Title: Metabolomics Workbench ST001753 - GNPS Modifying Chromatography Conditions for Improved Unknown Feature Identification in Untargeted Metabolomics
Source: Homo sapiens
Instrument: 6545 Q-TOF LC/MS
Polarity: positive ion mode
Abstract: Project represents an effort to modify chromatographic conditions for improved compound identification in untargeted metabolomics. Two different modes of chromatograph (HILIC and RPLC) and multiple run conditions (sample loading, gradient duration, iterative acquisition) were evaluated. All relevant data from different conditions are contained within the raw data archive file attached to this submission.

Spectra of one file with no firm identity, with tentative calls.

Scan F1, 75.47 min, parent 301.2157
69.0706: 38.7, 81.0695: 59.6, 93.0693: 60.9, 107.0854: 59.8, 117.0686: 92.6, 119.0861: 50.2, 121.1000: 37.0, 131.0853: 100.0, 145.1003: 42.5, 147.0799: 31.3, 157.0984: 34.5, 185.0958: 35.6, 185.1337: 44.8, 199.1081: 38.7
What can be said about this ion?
Fragments with one fitting formula: 145.1003 C11H13+, 131.0853 C10H11+, 107.0854 C8H11+, 93.0693 C7H9+, 81.0695 C6H9+. Formula: undetermined. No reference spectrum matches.

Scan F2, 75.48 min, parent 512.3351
60.0810: 1.9, 86.0963: 4.3 <C5H12N+>, 104.1071: 72.6 <C5H14NO+>, 184.0726: 71.0 <C5H15NO4P+>, 185.0757: 1.8, 311.2578: 1.7, 337.2336: 4.4, 374.1132: 1.5, 494.3225: 14.2 <C24H49NO7P+ (loss of H2O)>, 512.3340: 100.0 <C24H51NO8P+ precursor>
What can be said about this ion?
Tentatively the lipid LPC 16:0;O (C24H50NO8P, [M+H]+).

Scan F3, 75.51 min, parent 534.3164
86.0966: 6.3 <C5H12N+>, 104.1069: 100.0 <C5H14NO+>, 105.1098: 2.3, 146.9817: 4.2 <C2H5NaO4P+>, 351.2489: 3.1, 475.2416: 78.7 <C21H41NaO8P+ (loss of C3H9N)>, 476.2462: 6.7, 534.3152: 57.6 <C24H50NNaO8P+ precursor>
Identity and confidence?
Tentatively the lipid LPC 16:0;O (C24H50NO8P, [M+Na]+).

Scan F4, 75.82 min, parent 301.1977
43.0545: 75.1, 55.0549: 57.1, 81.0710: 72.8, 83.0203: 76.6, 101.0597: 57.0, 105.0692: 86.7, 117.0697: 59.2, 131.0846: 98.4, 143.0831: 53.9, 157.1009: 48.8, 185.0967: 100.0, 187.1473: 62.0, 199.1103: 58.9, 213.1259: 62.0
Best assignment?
Fragments with one fitting formula: 157.1009 C12H13+, 131.0846 C10H11+, 117.0697 C9H9+, 105.0692 C8H9+, 101.0597 C5H9O2+, 43.0545 C3H7+. Formula: undetermined. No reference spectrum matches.

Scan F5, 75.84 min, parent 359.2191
81.0710: 21.1, 95.0859: 8.4 <C7H11+>, 107.0850: 7.3 <C8H11+>, 119.0859: 5.6 <C9H11+>, 160.1176: 8.6, 162.1378: 7.0, 175.1067: 13.9, 177.0868: 6.0, 199.1500: 11.2, 227.1388: 5.6, 236.1481: 5.9, 323.1986: 16.2, 341.2078: 100.0 <C20H30NaO3+ (loss of H2O)>, 359.2170: 65.4 <C20H32NaO4+ precursor>
Which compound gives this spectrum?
Likely formula C20H32O4 ([M+Na]+, ion C20H32NaO4+). Class: Prenol lipids.

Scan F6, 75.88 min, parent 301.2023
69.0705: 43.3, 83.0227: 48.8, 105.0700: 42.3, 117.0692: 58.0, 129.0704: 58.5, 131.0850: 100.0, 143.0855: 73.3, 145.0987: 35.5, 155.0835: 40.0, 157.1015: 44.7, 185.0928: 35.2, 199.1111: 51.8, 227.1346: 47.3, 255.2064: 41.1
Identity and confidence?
Fragments with one fitting formula: 69.0705 C5H9+. Formula: undetermined. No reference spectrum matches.

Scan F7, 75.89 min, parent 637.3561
461.3214: 58.3 <C26H46NaO5+ (loss of C6H8O6)>, 462.3238: 6.4, 637.3547: 100.0 <C32H54NaO11+ precursor>
Annotation?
Ion formula probably C32H54NaO11+.

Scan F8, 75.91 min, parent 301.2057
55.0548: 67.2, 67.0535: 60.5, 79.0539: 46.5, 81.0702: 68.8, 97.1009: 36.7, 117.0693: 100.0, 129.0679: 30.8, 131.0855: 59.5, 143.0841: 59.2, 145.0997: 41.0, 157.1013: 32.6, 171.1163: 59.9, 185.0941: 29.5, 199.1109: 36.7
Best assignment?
Fragments with one fitting formula: 97.1009 C7H13+, 81.0702 C6H9+, 79.0539 C6H7+, 67.0535 C5H7+, 55.0548 C4H7+. Formula: undetermined. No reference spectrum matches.
